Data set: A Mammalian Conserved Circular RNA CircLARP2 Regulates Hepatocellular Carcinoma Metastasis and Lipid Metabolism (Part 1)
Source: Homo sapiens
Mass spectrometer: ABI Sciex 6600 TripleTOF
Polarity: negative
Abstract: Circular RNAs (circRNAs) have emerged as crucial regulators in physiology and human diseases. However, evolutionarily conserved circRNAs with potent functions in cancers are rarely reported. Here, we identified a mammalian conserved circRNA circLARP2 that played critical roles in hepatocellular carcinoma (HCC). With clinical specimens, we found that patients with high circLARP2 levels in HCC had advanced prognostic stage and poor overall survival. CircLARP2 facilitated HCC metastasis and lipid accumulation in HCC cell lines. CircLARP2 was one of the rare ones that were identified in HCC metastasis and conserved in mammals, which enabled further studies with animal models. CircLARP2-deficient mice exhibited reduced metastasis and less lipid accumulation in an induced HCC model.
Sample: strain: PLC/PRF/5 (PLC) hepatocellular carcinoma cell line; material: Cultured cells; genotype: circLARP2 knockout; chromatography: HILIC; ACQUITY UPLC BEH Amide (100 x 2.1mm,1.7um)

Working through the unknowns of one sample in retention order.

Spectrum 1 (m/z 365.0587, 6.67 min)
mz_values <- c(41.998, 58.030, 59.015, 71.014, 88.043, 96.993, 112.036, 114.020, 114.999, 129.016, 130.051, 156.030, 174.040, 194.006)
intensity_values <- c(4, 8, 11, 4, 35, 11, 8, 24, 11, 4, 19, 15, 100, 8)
By mass alone: 130.051 C5H8NO3-, 114.020 C4H4NO3-, 59.015 C2H3O2-, 58.030 C2H4NO-. No formula scored well. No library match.

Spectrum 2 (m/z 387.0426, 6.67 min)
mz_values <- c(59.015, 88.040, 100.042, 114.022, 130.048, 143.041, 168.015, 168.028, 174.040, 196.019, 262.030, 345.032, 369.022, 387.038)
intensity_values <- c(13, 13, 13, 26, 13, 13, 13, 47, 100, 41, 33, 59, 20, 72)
Neutral losses: C2H2O to 345.032. By mass alone: 100.042 C4H6NO2-, 88.040 C3H6NO2-, 59.015 C2H3O2-. Formula candidates: C15H10F3N2O7- (91% of fragment height); C18H9F2N2O6- (91% of fragment height). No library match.

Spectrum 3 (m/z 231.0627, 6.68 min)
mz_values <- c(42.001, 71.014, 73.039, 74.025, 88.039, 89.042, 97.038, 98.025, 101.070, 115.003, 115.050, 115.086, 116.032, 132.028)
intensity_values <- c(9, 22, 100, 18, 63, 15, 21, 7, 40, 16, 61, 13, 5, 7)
By mass alone: 115.086 C5H11N2O-, 115.050 C4H7N2O2-, 115.003 C4H3O4-, 98.025 C4H4NO2-, 74.025 C2H4NO2-, 71.014 C3H3O2-. Often a marker: 74.025 (glycinate); isomers are possible. No formula scored well. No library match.

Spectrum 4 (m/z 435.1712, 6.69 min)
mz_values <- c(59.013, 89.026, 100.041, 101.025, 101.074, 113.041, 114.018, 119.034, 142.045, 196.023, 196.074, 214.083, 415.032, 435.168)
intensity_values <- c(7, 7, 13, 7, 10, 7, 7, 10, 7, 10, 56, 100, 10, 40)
Likely formula C16H28N4O10 ([M-H]-, ion C16H27N4O10-). A better scan would help confirm this.
Structure candidates for C16H28N4O10 [M-H]-, most likely first: CC(=O)NC1C(NC(=O)CC(N)C(=O)NC(C(=O)O)C(C)O)OC(CO)C(O)C1O (in silico), p=10% | other, p=90%
Assigned peaks: 59.013 C2H3O2- | 100.041 C4H6NO2- | 101.025 C4H5O3- | 113.041 C9H5- | 119.034 C4H7O4- | 214.083 C8H12N3O4- | 435.168 C16H27N4O10- precursor

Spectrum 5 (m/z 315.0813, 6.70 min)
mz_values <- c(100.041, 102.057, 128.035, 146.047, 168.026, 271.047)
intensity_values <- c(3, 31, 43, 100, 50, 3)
By mass alone: 102.057 C4H8NO2-. Formula candidates: C12H15N2O8- (96% of fragment height). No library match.

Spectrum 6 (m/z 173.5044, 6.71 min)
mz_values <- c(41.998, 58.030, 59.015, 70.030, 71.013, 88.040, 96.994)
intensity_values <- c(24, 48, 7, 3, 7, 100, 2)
No formula scored well. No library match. The spectrum may be mixed.

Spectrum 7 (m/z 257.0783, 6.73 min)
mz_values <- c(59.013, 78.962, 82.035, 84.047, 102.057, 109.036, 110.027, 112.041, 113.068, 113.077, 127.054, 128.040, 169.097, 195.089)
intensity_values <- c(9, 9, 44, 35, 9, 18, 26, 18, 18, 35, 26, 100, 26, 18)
Tentative composition C10H13N2O6-. Some main peaks are unassigned, so the spectrum may be mixed.

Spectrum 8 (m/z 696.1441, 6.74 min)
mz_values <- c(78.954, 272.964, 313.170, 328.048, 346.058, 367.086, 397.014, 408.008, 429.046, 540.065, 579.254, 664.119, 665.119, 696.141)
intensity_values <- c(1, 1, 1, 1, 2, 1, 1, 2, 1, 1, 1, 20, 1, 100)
Neutral losses: CH4O to 664.119. Formula candidates: C29H30NO19- (75% of fragment height). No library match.

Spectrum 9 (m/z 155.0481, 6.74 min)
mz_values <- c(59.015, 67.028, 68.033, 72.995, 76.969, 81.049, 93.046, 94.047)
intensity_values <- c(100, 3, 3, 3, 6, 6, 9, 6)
By mass alone: 59.015 C2H3O2-. Formula candidates: C4H12O4P- (39% of fragment height). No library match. The spectrum may be mixed.

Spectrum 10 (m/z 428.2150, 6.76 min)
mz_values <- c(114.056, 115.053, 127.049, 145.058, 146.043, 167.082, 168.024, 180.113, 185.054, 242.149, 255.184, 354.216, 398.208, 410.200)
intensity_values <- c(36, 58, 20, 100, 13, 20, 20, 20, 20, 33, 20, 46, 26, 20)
By mass alone: 114.056 C5H8NO2-. No formula scored well. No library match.

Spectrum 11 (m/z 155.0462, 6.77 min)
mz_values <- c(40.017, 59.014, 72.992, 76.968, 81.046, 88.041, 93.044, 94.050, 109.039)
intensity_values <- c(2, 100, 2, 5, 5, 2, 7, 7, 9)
Tentative composition C6H7N2O3-. This ion alone may not settle the call. The spectrum may be mixed.
Assigned peaks: 59.014 C2H3O2- (C4H4N2O lost) | 81.046 C4H5N2- (C2H2O3 lost)

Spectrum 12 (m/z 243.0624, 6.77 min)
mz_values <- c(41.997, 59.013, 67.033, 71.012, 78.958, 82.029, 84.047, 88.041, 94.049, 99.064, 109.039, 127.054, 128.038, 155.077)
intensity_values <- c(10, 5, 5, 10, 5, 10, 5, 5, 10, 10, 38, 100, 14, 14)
Composition C9H11N2O6-; not identified further. Some main peaks are unassigned, so the spectrum may be mixed.

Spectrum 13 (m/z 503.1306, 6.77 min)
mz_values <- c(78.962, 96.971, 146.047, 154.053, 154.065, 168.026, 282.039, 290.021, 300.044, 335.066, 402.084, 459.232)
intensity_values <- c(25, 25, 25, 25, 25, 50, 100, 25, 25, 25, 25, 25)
No formula scored well. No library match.

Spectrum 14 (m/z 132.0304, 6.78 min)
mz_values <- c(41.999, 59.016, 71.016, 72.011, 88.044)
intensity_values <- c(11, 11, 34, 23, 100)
Composition C4H6NO4-; not identified further. A better scan would help confirm this.

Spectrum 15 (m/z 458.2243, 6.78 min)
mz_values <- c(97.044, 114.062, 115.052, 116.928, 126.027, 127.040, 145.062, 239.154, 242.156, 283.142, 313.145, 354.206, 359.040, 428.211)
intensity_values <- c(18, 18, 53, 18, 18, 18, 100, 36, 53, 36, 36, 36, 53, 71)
Neutral losses: CH2O to 428.211. No formula scored well. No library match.

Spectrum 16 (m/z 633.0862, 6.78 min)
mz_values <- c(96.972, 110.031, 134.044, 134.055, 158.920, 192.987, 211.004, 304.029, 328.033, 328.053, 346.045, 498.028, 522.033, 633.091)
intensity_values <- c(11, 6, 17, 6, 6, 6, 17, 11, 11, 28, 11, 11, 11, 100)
Tentative composition C19H23N8O13P2-.
Structure candidates for C19H24N8O13P2 [M-H]-, most likely first: Nc1ccn(C2OC(COP(=O)(O)OC3C(CO)OC(n4cnc5c(N)ncnc54)C3O)C3OP(=O)(O)OC32)c(=O)n1, p=38% | Nc1ccn(C2OC(COP(=O)(O)OC3C(COP(=O)=O)OC(n4cnc5c(N)ncnc54)C3O)C(O)C2O)c(=O)n1, p=6% | Nc1ccn(C2OC3COP(=O)(O)OC4C(O)C(COP(=O)(O)OC2C3O)OC4n2cnc3c(N)ncnc32)c(=O)n1, p=6% | other, p=50%

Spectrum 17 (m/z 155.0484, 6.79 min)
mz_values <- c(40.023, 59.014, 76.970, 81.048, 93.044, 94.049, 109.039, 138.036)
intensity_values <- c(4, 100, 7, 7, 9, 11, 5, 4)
Formula candidates: C4H12O4P- (39% of fragment height). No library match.

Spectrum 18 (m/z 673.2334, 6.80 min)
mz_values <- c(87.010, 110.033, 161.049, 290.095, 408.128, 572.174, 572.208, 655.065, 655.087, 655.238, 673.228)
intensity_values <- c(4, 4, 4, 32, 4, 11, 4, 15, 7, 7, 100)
Tentative composition C25H41N2O19-.
Structure candidates for C25H42N2O19 [M-H]-, most likely first: 6'-SLN, CC(=O)NC1C(O)OC(CO)C(OC2OC(COC3(C(=O)O)CC(O)C(NC(C)=O)C(C(O)C(O)CO)O3)C(O)C(O)C2O)C1O, p=30% | other, p=70%
Assigned peaks: 87.010 C3H3O3- | 290.095 C22H12N- | 673.228 C25H41N2O19- precursor

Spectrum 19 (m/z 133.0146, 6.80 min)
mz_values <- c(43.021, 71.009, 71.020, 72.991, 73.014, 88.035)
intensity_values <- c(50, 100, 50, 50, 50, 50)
Composition C4H5O5-; not identified further. Some main peaks are unassigned, so the spectrum may be mixed. The spectrum may be mixed.

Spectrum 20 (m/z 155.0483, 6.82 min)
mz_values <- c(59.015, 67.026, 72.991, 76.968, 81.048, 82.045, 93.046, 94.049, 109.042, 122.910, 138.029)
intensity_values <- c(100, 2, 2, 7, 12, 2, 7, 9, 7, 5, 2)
Neutral losses: C2H2O3 to 81.048. By mass alone: 59.015 C2H3O2-. Formula candidates: C4H12O4P- (49% of fragment height). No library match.

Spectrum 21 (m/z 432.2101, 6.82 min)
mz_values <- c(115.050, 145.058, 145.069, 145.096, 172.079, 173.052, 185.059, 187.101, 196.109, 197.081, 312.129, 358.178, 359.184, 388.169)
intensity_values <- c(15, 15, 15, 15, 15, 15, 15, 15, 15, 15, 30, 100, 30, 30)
By mass alone: 115.050 C4H7N2O2-. No formula scored well. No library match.

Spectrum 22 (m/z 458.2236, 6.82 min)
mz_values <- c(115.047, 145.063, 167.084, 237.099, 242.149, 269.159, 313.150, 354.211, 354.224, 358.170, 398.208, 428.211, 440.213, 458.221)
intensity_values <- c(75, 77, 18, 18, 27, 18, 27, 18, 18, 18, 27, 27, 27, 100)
Neutral losses: H2O to 440.213, CH2O to 428.211. No formula scored well. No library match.

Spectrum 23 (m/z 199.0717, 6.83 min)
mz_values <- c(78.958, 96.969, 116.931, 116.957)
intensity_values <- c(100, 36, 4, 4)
Reads as inorganic or metal-containing ion. The spectrum may be mixed.

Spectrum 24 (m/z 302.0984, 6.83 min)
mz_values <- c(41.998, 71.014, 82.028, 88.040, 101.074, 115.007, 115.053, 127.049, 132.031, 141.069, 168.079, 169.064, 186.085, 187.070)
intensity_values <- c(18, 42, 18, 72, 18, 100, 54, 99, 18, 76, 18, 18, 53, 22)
By mass alone: 88.040 C3H6NO2-, 71.014 C3H3O2-. No formula scored well. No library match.

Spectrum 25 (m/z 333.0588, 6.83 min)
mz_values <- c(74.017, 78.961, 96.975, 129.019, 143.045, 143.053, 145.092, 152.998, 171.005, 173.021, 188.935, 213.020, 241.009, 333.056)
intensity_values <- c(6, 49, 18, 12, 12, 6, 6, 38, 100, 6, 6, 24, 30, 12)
Composition C9H18O11P-; not identified further. A better scan would help confirm this. Some main peaks are unassigned, so the spectrum may be mixed.

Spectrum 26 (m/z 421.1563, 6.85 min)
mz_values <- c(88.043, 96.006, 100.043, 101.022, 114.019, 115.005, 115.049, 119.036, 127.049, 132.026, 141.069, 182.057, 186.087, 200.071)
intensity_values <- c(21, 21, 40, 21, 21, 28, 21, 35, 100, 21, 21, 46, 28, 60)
Tentative composition C15H25N4O10-. A better scan would help confirm this.

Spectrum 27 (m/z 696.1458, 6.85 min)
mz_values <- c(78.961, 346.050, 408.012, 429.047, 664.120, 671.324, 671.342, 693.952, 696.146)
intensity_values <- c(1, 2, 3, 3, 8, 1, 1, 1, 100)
Neutral losses: CH4O to 664.120. Formula candidates: C29H30NO19- (71% of fragment height). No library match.

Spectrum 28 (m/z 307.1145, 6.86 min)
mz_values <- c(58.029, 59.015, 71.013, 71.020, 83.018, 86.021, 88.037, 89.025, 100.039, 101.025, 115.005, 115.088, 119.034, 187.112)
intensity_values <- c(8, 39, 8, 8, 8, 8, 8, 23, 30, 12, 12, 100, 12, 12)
Likely formula C11H20N2O8 ([M-H]-, ion C11H19N2O8-). A better scan would help confirm this.
Structure candidates, most likely first: Tn Antigen, CC(=O)NC1C(OCC(N)C(=O)O)OC(CO)C(O)C1O as [M-H]-, p=16% | CC(=O)NC1C(O)OC(CO)C(NC(C)=O)C1O as [M+HCOO]-, p=6% | other, p=78%
Assigned peaks: 58.029 C2H4NO- | 59.015 C2H3O2- | 71.013 C3H3O2- | 89.025 C3H5O3- | 101.025 C4H5O3- | 115.005 C4H3O4- (C7H16N2O4 lost) | 115.088 C5H11N2O- (C6H8O7 lost) | 119.034 C4H7O4- (C7H12N2O4 lost)

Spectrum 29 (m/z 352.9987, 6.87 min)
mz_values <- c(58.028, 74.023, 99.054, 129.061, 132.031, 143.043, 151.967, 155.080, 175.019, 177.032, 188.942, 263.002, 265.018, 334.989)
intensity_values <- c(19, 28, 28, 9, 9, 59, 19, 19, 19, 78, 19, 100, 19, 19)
By mass alone: 74.023 C2H4NO2-. Often a marker: 74.023 (glycinate); isomers are possible. No formula scored well. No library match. The spectrum may be mixed.
